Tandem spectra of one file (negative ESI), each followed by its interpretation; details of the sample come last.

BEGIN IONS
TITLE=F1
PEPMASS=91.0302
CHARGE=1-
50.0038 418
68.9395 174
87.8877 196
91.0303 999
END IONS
C5H3N2-; most likely C5H4N2 as [M-H]-. No structure assigned. (p = 0.84). Eluted at 18.6 min. CE 77.
Annotated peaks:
  91.0303 C5H3N2- precursor
  50.0038 C3N- (C2H3N lost)
Chance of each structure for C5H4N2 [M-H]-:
  Pyrrole-2-carbonitrile, N#Cc1ccc[nH]1 0.37
  1H-pyrrole-3-carbonitrile, N#Cc1cc[nH]c1 0.06
  something else 0.57

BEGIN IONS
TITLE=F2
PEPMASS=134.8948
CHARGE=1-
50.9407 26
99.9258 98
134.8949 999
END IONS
Likely inorganic or metal-containing ion. This scan alone may not settle the call. (p = 0.78). Eluted at 18.7 min. CE 77.

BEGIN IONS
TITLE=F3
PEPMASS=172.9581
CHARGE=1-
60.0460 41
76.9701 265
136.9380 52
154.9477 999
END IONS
Ion formula probably C2H5O5S2-. This scan alone may not settle the call. (p = 0.87). Eluted at 18.7 min. CE 77.
Annotated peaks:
  154.9477 C2H3O4S2- (H2O lost)
  136.9380 C2HO3S2- (2 H2O lost)
  76.9701 CHO2S- (CH4O3S lost)

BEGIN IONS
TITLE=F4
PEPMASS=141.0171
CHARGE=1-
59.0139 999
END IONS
Ion formula probably C4H6NaO4-. Another ion of the same compound would help confirm this. (p = 0.85). Eluted at 18.6 min. CE 77.
Annotated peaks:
  59.0139 C2H3O2- (C2H3NaO2 lost)

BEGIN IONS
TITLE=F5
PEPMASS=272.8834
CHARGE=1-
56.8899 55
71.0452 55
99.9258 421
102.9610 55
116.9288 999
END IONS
Likely inorganic or metal-containing ion. (p = 0.65). Eluted at 18.6 min. CE 77.

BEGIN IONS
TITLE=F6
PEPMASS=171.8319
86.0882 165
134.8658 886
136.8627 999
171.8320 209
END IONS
Likely inorganic or metal-containing ion. This scan alone may not settle the call. (p = 0.78). Eluted at 18.6 min. CE 77.

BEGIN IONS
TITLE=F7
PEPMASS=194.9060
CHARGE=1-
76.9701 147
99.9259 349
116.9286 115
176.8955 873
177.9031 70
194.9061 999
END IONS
Likely inorganic or metal-containing ion. (p = 0.80). Eluted at 18.7 min. CE 77.

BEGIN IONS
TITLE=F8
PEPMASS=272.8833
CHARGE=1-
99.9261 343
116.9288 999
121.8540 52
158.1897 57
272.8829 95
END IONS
Likely inorganic or metal-containing ion. (p = 0.65). Eluted at 18.7 min. CE 77.

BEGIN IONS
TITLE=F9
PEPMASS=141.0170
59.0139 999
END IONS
Ion formula probably C4H4F3O2-. (p = 0.54). Eluted at 18.6 min. CE 77.
Annotated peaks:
  59.0139 C2H3O2- (C2HF3 lost)
Chance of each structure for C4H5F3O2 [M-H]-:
  CCOC(=O)C(F)(F)F 0.28
  something else 0.72

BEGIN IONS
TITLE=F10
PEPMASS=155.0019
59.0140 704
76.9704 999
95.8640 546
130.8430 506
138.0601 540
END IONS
Ion formula probably C3H7O5S-. (p = 0.83). Eluted at 18.7 min. CE 77.
Annotated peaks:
  76.9704 CHO2S- (C2H6O3 lost)
  59.0140 C2H3O2- (CH4O3S lost)

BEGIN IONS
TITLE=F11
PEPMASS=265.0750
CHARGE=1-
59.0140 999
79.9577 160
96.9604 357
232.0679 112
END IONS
C10H17O6S-; most likely C10H18O6S as [M-H]-. No structure assigned. This scan alone may not settle the call. (p = 0.78). Eluted at 18.6 min. CE 77.
Annotated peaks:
  96.9604 HO4S-
  59.0140 C2H3O2-

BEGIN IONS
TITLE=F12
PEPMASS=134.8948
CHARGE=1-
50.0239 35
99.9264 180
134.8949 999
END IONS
Likely inorganic or metal-containing ion. This scan alone may not settle the call. (p = 0.78). Eluted at 18.6 min. CE 77.

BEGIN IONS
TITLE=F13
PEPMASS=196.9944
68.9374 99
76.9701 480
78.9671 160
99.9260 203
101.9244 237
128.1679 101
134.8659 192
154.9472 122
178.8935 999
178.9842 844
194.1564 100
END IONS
Likely inorganic or metal-containing ion. (p = 0.80) The spectrum may be mixed. Eluted at 18.7 min. CE 77.

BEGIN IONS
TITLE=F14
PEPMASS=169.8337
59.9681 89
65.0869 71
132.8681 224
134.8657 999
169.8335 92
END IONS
Likely inorganic or metal-containing ion. (p = 0.65). Eluted at 18.7 min. CE 77.

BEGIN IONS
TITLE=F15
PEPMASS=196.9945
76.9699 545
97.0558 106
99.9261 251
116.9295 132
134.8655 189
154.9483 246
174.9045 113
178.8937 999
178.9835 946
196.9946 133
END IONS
Likely inorganic or metal-containing ion. (p = 0.80) The spectrum may be mixed. Eluted at 18.6 min. CE 77.

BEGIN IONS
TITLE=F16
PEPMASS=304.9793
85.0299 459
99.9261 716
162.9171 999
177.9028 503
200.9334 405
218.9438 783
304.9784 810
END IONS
Likely inorganic or metal-containing ion. (p = 0.80). Eluted at 18.6 min. CE 77.

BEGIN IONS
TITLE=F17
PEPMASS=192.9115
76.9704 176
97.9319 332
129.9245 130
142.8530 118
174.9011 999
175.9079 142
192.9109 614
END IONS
Likely inorganic or metal-containing ion. This scan alone may not settle the call. (p = 0.78). Eluted at 18.7 min. CE 77.

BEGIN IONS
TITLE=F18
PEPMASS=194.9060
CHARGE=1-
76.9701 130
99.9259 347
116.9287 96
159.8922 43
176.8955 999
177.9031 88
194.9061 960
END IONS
Likely inorganic or metal-containing ion. (p = 0.80). Eluted at 18.6 min. CE 77.

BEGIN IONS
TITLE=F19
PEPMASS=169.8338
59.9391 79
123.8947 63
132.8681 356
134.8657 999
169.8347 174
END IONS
Likely inorganic or metal-containing ion. (p = 0.65). Eluted at 18.6 min. CE 77.

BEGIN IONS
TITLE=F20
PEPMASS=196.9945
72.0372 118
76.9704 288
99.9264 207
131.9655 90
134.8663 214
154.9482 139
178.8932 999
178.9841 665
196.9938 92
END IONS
Likely inorganic or metal-containing ion. (p = 0.80) The spectrum may be mixed. Eluted at 18.7 min. CE 77.

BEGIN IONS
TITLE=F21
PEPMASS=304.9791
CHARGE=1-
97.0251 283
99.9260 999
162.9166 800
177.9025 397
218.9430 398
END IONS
Likely inorganic or metal-containing ion. (p = 0.80). Eluted at 18.7 min. CE 77.

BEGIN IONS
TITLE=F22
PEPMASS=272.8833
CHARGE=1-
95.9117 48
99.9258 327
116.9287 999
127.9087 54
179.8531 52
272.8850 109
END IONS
Likely inorganic or metal-containing ion. (p = 0.65). Eluted at 18.7 min. CE 77.

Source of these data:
Organism or sample type: Escherichia coli
Instrument: Thermo Orbitrap Exploris 240
Strain: clinical isolate
Dose: 4x MIC
Time: 2 h
Material: bacterial cell pellet
Study: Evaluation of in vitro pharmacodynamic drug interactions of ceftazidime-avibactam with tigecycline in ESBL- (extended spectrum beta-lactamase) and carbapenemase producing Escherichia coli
